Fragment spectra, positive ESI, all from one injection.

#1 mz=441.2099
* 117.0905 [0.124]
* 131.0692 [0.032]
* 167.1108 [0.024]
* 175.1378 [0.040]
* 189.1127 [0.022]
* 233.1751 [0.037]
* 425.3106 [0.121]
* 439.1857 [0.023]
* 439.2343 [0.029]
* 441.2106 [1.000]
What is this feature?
Tentative composition C20H34NaO9+. Another ion of the same compound would help confirm this. RT 3.9 min.

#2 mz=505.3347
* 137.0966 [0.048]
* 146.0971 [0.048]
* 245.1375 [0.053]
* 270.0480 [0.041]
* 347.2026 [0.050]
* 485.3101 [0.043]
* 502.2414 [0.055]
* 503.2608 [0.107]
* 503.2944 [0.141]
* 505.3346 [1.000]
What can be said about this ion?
Ion formula C24H50NaO9+; adduct and structure open. Another ion of the same compound would help confirm this. RT 4.2 min.

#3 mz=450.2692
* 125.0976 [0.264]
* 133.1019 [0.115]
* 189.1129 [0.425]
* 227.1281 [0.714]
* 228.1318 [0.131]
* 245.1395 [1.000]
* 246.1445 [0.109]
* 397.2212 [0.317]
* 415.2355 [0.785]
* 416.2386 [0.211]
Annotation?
Tentative composition C21H40NO9+. RT 4.2 min.
Annotated peaks: 133.1019 C10H13+ | 189.1129 C9H17O4+ | 227.1281 C12H19O4+ | 245.1395 C12H21O5+ | 397.2212 C21H33O7+

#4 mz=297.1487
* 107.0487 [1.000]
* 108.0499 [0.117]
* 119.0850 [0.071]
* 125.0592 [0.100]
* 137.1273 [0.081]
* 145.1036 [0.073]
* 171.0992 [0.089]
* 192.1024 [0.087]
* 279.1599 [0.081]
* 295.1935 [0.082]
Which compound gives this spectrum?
Ion C19H21O3+, likely [M+H]+ of C19H20O3; structure open. Confidence 0.86. RT 4.2 min.
Possible structures for C19H20O3 [M+H]+ (probability): 0.21 Platyphyllenone, O=C(C=CCCc1ccc(O)cc1)CCc1ccc(O)cc1 | 0.79 none of these
Annotated peaks: 107.0487 C7H7O+ | 119.0850 C9H11+ | 125.0592 C7H9O2+

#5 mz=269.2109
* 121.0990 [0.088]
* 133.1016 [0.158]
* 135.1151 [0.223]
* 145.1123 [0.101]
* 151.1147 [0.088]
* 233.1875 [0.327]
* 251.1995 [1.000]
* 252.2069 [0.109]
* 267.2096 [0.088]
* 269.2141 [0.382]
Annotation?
Ion formula C16H29O3+; adduct and structure open. RT 4.4 min.

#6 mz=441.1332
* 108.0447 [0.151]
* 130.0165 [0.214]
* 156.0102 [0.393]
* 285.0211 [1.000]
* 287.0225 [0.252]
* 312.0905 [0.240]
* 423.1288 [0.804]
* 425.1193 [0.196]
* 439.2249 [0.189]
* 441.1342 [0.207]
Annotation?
Precursor loses C5H7NO3 to 312.0905. Fragments with one fitting formula: 108.0447 C6H6NO+. RT 4.0 min.

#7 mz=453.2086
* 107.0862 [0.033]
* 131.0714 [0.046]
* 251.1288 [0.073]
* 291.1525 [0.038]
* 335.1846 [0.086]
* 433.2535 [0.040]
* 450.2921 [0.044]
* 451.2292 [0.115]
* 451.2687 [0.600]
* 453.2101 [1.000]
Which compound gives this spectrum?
Tentative composition C21H34NaO9+. Another ion of the same compound would help confirm this. RT 3.9 min.

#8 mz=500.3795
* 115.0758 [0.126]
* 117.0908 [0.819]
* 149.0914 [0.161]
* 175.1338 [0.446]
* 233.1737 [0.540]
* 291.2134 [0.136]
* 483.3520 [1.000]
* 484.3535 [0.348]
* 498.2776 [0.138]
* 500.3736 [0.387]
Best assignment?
[M+NH4]+ of C24H50O9; best candidate, uncertain: PPG (8), CC(O)COC(C)COC(C)COC(C)COC(C)COC(C)COC(C)COC(C)CO. Confidence 0.52. RT 4.2 min.
Possible structures for C24H50O9 [M+NH4]+ (probability): 0.52 PPG (8), CC(O)COC(C)COC(C)COC(C)COC(C)COC(C)COC(C)COC(C)CO | 0.48 none of these
Annotated peaks: 115.0758 C6H11O2+ | 117.0908 C6H13O2+ | 175.1338 C9H19O3+ | 483.3520 C24H51O9+

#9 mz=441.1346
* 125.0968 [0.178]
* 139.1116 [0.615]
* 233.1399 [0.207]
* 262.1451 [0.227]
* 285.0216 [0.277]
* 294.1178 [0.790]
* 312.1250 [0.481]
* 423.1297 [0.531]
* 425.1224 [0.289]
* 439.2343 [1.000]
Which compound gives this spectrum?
Fragments with one fitting formula: 125.0968 C8H13O+. RT 4.5 min.

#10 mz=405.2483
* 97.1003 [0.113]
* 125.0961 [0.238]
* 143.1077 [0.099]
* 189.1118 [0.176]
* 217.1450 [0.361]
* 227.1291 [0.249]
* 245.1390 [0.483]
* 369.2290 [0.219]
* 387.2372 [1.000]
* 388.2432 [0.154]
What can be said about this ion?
Tentative composition C20H37O8+. RT 4.0 min.
Annotated peaks: 97.1003 C7H13+ | 125.0961 C8H13O+ | 143.1077 C8H15O2+ | 189.1118 C9H17O4+ | 227.1291 C12H19O4+ | 245.1390 C12H21O5+ | 369.2290 C20H33O6+ | 387.2372 C20H35O7+

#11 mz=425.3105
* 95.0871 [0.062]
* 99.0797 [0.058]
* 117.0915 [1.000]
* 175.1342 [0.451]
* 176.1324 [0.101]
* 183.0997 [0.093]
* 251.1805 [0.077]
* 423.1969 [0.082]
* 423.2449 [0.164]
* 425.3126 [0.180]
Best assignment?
[M+H]+ of C21H44O8, probably PPG (7), CC(O)COC(C)COC(C)COC(C)COC(C)COC(C)COC(C)CO. Confidence 0.83. RT 3.9 min.
Possible structures for C21H44O8 [M+H]+ (probability): 0.83 PPG (7), CC(O)COC(C)COC(C)COC(C)COC(C)COC(C)COC(C)CO | 0.17 none of these
Annotated peaks: 99.0797 C6H11O+ | 117.0915 C6H13O2+ | 425.3126 C21H45O8+ (precursor)

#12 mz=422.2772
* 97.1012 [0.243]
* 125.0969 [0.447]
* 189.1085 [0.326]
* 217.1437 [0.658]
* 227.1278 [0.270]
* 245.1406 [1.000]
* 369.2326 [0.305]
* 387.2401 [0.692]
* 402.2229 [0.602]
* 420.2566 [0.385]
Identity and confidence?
Precursor loses H2O + NH3 to 387.2401. Fragments with one fitting formula: 125.0969 C8H13O+, 97.1012 C7H13+. RT 4.0 min.

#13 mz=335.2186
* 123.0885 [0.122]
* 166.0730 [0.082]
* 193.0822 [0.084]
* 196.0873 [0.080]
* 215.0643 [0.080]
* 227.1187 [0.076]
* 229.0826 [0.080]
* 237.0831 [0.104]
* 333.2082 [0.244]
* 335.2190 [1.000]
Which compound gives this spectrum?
Tentative composition C18H32NaO4+. A better scan would help confirm this. RT 4.5 min.

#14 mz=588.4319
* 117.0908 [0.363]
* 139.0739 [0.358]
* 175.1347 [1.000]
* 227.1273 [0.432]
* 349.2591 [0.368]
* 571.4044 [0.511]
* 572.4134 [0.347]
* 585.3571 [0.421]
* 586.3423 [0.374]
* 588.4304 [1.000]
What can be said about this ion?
Precursor loses NH3 to 571.4044. RT 4.3 min.

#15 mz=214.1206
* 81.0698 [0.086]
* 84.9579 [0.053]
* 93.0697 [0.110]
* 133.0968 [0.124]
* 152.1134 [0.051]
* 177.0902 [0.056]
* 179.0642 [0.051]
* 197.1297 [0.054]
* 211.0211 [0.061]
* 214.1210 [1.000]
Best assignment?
Ion formula C12H17NNaO+; adduct and structure open. Another ion of the same compound would help confirm this. RT 4.0 min.

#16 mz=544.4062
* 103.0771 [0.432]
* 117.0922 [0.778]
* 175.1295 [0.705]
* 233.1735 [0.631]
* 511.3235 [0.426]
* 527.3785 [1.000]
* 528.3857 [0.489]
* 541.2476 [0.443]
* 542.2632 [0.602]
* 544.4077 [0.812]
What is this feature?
No confident match or formula. RT 4.3 min.

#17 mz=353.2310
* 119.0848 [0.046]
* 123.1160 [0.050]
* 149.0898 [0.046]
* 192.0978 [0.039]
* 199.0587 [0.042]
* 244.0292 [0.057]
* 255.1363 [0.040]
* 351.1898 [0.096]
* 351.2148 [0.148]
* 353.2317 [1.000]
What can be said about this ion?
Tentative composition C20H33O5+. A better scan would help confirm this. RT 4.0 min.

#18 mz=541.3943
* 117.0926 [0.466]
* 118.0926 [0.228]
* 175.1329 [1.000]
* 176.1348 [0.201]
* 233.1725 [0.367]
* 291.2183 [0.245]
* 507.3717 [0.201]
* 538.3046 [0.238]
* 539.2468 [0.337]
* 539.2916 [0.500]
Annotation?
Tentative composition C27H57O10+. Much of the strong signal is not assigned to this ion. RT 4.5 min.

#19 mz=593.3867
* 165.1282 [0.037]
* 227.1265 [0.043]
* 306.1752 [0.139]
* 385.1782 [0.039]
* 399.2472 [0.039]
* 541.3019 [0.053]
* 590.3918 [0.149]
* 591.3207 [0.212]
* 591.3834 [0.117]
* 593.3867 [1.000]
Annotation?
Fragments with one fitting formula: 165.1282 C11H17O+. RT 4.3 min.

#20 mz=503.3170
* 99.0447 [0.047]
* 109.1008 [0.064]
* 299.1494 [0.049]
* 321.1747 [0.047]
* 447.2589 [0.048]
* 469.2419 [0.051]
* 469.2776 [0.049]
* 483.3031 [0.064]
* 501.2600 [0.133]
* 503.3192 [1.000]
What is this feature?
Fragments with one fitting formula: 109.1008 C8H13+, 99.0447 C5H7O2+. RT 4.3 min.

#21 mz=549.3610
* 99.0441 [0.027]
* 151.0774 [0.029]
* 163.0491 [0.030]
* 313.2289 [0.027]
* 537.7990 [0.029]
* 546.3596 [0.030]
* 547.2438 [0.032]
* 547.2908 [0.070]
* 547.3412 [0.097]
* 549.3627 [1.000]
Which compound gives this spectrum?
Fragments with one fitting formula: 99.0441 C5H7O2+. RT 4.2 min.

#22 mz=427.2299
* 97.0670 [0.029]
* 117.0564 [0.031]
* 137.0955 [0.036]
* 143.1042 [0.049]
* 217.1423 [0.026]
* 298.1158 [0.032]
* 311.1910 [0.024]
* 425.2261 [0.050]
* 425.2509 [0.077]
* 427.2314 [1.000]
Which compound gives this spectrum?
Tentative composition C20H36NaO8+. A better scan would help confirm this. RT 4.0 min.

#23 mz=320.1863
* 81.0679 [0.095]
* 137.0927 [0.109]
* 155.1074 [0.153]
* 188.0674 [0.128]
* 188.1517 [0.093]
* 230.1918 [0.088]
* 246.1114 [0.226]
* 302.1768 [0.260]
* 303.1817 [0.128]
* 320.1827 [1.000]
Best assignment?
Precursor loses H2O to 302.1768. Fragments with one fitting formula: 155.1074 C9H15O2+. RT 4.4 min.

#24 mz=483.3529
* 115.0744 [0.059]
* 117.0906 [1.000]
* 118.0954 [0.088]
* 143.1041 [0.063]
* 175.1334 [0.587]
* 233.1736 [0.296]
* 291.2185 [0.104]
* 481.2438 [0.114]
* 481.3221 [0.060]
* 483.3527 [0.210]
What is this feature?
[M+H]+ of C24H50O9, probably PPG (8), CC(O)COC(C)COC(C)COC(C)COC(C)COC(C)COC(C)COC(C)CO. A better scan would help confirm this. Confidence 0.77. RT 4.2 min.
Possible structures for C24H50O9 [M+H]+ (probability): 0.77 PPG (8), CC(O)COC(C)COC(C)COC(C)COC(C)COC(C)COC(C)COC(C)CO | 0.03 CC(O)COC(C)COC(C)COC(C)COCC(C)OCC(C)OCC(C)OCC(C)O | 0.20 none of these
Annotated peaks: 117.0906 C6H13O2+ | 175.1334 C9H19O3+ | 483.3527 C24H51O9+ (precursor)

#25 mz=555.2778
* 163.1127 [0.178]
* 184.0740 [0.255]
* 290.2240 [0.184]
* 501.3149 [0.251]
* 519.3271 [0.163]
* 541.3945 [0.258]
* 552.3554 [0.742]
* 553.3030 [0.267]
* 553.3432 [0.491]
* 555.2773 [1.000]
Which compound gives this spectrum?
Fragments with one fitting formula: 163.1127 C11H15O+. RT 4.5 min.

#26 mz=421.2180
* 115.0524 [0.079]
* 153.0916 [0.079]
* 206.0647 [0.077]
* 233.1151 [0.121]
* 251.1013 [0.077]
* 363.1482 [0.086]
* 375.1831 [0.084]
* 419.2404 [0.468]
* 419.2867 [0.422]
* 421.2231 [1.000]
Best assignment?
Fragments with one fitting formula: 153.0916 C9H13O2+. RT 4.4 min.

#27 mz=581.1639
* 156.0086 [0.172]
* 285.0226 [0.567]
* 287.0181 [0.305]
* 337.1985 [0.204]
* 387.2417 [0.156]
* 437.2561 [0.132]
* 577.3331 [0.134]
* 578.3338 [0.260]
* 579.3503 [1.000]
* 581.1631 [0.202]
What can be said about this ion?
Tentative composition C30H29O12+. The call may need more than this one scan. Much of the strong signal is not assigned to this ion. RT 4.4 min.

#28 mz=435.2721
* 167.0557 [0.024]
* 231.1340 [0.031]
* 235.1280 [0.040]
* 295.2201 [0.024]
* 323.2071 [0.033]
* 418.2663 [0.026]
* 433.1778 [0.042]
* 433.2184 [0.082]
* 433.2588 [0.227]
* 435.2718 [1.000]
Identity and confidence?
Tentative composition C23H40NaO6+. A better scan would help confirm this. RT 4.4 min.

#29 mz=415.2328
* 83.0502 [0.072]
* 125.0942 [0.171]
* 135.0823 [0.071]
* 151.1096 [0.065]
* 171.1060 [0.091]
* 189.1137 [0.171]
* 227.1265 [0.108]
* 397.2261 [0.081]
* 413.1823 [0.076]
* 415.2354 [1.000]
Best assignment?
Ion formula C21H35O8+; adduct and structure open. Possibly formed in the source. RT 4.1 min.

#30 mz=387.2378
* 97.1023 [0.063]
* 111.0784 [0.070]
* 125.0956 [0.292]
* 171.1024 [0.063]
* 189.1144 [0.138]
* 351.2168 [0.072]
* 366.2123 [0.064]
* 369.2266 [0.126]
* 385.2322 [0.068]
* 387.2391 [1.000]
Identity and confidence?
Tentative composition C20H35O7+. RT 4.0 min.

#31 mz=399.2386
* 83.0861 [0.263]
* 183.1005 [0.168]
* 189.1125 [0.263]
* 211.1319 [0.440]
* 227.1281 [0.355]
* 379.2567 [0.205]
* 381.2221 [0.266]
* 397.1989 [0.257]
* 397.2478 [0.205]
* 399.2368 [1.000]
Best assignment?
Tentative composition C21H35O7+. A better scan would help confirm this. RT 4.5 min.

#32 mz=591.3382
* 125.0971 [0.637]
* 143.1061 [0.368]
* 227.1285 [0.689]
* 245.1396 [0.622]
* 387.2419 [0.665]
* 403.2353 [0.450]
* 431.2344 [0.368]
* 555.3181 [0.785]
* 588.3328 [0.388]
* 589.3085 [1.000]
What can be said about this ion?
Precursor loses 2 H2O to 555.3181. RT 4.5 min.

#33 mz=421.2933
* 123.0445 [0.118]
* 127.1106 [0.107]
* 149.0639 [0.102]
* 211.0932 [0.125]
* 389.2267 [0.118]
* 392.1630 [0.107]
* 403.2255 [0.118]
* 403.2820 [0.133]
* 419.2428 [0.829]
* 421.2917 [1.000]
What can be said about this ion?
Precursor loses H2O to 403.2820. Fragments with one fitting formula: 123.0445 C7H7O2+. RT 4.4 min.

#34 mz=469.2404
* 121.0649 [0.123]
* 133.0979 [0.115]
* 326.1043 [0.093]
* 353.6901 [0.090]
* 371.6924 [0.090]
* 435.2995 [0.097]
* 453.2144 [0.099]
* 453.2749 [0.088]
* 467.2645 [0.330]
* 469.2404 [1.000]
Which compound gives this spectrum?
Ion formula C22H38NaO9+; adduct and structure open. Another ion of the same compound would help confirm this. RT 4.4 min.
